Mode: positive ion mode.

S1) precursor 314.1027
# TOP [50-100%]
314.103 [C12H21NNaO5S+ precursor]
# HIGH [20-50%]
144.009	296.092
# MID [5-20%]
70.066 [C4H8N+]	74.097 [C4H12N+]	89.060 [C4H9O2+]	112.087	193.083 [C9H14NaO3+]	218.115 [C11H17NNaO2+ loss of CH4O3S]	225.055 [C9H14NaO3S+ loss of C3H7NO2]	269.081
# LOW [0-5%]
73.029 [C3H5O2+]	95.086 [C7H11+]	102.068	111.081 [C7H11O+]	121.101 [C9H13+]	125.060 [C7H9O2+]	126.982 [C3H4NaO2S+]	133.086 [C6H13O3+]	141.091 [C8H13O2+]	145.012	151.039 [C8H7O3+]	192.099 [C9H15NNaO2+]	227.071 [C9H16NaO3S+ loss of C3H5NO2]	252.102	297.077 [C12H18NaO5S+ loss of NH3]	297.095	305.774
Interpretation: Ion C12H21NNaO5S+, likely [M+Na]+ of C12H21NO5S; structure open. Likely class: Carboxylic acids and derivatives. RT 167 s.

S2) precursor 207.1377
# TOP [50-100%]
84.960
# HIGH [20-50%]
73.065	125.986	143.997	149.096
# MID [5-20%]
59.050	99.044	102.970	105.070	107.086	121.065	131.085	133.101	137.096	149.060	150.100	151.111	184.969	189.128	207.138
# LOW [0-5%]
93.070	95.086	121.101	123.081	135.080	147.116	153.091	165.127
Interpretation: The ion is C13H19O2+. Possibly formed in the source. Some main peaks are unassigned, so the spectrum may be mixed. RT 164 s.

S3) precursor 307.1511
# TOP [50-100%]
307.151 [C15H24NaO5+ precursor]
# MID [5-20%]
85.065 [C5H9O+]	91.887	91.889	93.070 [C7H9+]	95.049 [C6H7O+]	97.065 [C6H9O+]	99.044 [C5H7O2+]	121.101 [C9H13+]	123.080 [C8H11O+]	249.110 [C12H18NaO4+ loss of C3H6O]
# LOW [0-5%]
54.953	62.079	64.088	67.037	76.040	84.045	95.086 [C7H11+]	140.958	155.025	182.966	207.138 [C13H19O2+]	227.080	276.042
Interpretation: Ion formula probably C15H24NaO5+. A better scan would help confirm this. RT 168 s.

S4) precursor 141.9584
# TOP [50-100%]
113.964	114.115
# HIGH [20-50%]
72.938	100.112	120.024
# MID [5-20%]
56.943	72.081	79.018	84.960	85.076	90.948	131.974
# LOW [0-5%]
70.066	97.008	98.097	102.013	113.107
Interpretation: Probably not a sample metabolite as such: iron adduct ion, FeC3H4NO2+. RT 168 s.

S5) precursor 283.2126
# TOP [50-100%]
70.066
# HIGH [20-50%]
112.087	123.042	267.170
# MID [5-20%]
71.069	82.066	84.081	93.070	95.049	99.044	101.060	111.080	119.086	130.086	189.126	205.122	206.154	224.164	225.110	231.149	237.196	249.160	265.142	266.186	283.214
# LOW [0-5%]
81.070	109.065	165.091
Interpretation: Low-mass fragments fit 130.086 C6H12NO2+, 119.086 C9H11+, 112.087 C5H10N3+, 84.081 C5H10N+, 82.066 C5H8N+. Formula: undetermined. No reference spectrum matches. RT 166 s.

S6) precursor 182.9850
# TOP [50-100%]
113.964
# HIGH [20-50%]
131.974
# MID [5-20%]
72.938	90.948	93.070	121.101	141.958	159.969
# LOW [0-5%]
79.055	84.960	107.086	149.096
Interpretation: Reads as inorganic or metal-containing ion. RT 169 s.

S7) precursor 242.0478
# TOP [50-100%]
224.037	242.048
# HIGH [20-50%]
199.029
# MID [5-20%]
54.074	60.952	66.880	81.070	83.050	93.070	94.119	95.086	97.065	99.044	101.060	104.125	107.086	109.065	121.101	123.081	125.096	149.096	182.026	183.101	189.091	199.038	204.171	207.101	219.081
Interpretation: The ion is C10H12NO4S+. A better scan would help confirm this. RT 159 s.

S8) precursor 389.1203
# TOP [50-100%]
149.023 [C8H5O3+]
# MID [5-20%]
57.071 [C4H9+]	71.086 [C5H11+]	91.887	127.075 [C7H11O2+]	143.106 [C8H15O2+]	167.034 [C8H7O4+]	209.153	291.195	309.205	389.121 [C18H22NaO8+ precursor]
# LOW [0-5%]
77.883	83.050	93.070 [C7H9+]	109.065	119.086 [C9H11+]	125.096 [C8H13O+]	134.823	149.060 [C9H9O2+]	151.111 [C10H15O+]	169.019	227.059	273.185	304.090
Interpretation: Ion C18H22NaO8+, likely [M+Na]+ of C18H22O8; structure open. A better scan would help confirm this. RT 166 s.

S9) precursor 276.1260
# TOP [50-100%]
276.126 [C12H22NO4S+ precursor]
# HIGH [20-50%]
132.011 [C4H6NO2S+]	154.122 [C9H16NO+]	212.110 [C11H18NOS+ loss of CH2O2 + H2O]	230.121 [C11H20NO2S+ loss of CH2O2]
# MID [5-20%]
67.055 [C5H7+]	69.071 [C5H9+]	76.022 [C2H6NS+]	86.006 [C3H4NS+]	86.990 [C3H3OS+]	93.070 [C7H9+]	95.086 [C7H11+]	97.011 [C5H5S+]	107.086 [C8H11+]	109.101 [C8H13+]	135.080 [C9H11O+]	137.096 [C9H13O+]	151.057 [C9H11S+]	172.133 [C9H18NO2+]	177.073 [C11H13S+ loss of CH9NO4]	195.084 [C11H15OS+ loss of CH7NO3]	213.094 [C11H17O2S+ loss of CH5NO2]	223.079 [C12H15O2S+ loss of 2 H2O + NH3]	258.115 [C12H20NO3S+ loss of H2O]	259.100 [C12H19O4S+ loss of NH3]
# LOW [0-5%]
58.996 [C2H3S+]	97.065 [C6H9O+]	119.086 [C9H11+]
Interpretation: Tentatively 2-(7-carboxyheptyl)-1,3-thiazolidine-4-carboxylic acid, O=C(O)CCCCCCCC1NC(C(=O)O)CS1 (C12H21NO4S, [M+H]+). Likely class: Carboxylic acids and derivatives. RT 161 s.
Structure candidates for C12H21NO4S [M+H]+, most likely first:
- 2-(7-carboxyheptyl)-1,3-thiazolidine-4-carboxylic acid, O=C(O)CCCCCCCC1NC(C(=O)O)CS1: 68%
- other: 32%

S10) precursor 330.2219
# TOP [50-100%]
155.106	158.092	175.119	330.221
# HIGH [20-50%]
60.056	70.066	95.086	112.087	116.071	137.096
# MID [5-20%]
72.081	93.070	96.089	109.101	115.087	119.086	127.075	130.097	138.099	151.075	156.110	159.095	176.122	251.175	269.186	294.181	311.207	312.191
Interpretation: Low-mass fragments fit 158.092 C6H12N3O2+, 137.096 C9H13O+, 130.097 C5H12N3O+, 127.075 C7H11O2+, 119.086 C9H11+, 116.071 C5H10NO2+, 115.087 C5H11N2O+, 112.087 C5H10N3+, 109.101 C8H13+, 95.086 C7H11+, 93.070 C7H9+. Formula: undetermined. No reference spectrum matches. RT 166 s.

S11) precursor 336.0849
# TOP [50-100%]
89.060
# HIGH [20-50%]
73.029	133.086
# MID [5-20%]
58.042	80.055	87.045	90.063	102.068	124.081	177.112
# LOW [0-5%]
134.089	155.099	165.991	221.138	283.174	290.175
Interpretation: Low-mass fragments fit 133.086 C6H13O3+, 89.060 C4H9O2+, 87.045 C4H7O2+, 73.029 C3H5O2+. Formula: undetermined. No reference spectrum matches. RT 168 s.

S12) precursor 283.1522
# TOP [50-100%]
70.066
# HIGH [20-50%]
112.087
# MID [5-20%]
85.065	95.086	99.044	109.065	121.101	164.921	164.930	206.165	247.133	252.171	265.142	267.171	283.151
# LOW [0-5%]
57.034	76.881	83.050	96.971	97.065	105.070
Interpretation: Precursor loses H2O to 265.142. Low-mass fragments fit 121.101 C9H13+, 112.087 C5H10N3+, 99.044 C5H7O2+, 95.086 C7H11+, 85.065 C5H9O+. Formula: undetermined. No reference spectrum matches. RT 169 s.

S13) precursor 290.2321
# TOP [50-100%]
122.027	203.073	227.164 [C13H23O3+ loss of C2H9NO]
# HIGH [20-50%]
99.081 [C6H11O+]	107.086 [C8H11+]	109.101 [C8H13+]	127.112 [C8H15O+]	135.080 [C9H11O+]	153.091 [C9H13O2+]	171.101	209.153 [C13H21O2+ loss of C2H11NO2]	274.110
# MID [5-20%]
71.086 [C5H11+]	76.022	79.055 [C6H7+]	93.070 [C7H9+]	99.044 [C5H7O2+]	105.001	111.044 [C6H7O2+]	117.070 [C9H9+]	123.081 [C8H11O+]	125.096 [C8H13O+]	132.011	151.112 [C10H15O+]	191.143 [C13H19O+ loss of C2H13NO3]	228.105	228.168
# LOW [0-5%]
169.122
Interpretation: Ion C15H32NO4+, likely [M+NH4]+ of C15H28O4; structure open. RT 169 s.

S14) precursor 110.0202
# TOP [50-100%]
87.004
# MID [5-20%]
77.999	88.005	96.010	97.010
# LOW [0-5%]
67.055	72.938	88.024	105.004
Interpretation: Probably not a sample metabolite as such: magnesium adduct ion, MgC2H4N3O+. A better scan would help confirm this. RT 165 s.

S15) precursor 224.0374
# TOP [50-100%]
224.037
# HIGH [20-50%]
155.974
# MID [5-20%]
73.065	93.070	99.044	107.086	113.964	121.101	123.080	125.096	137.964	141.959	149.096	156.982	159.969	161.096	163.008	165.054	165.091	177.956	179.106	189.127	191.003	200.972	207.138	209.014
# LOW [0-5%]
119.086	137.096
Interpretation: Ion formula probably C10H10NO3S+. RT 166 s.

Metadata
Organism or sample type: Homo sapiens
Mass spectrometer: Q Exactive
Study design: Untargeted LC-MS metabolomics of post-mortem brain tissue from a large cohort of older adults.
Run details: material: brain tissue
Dataset: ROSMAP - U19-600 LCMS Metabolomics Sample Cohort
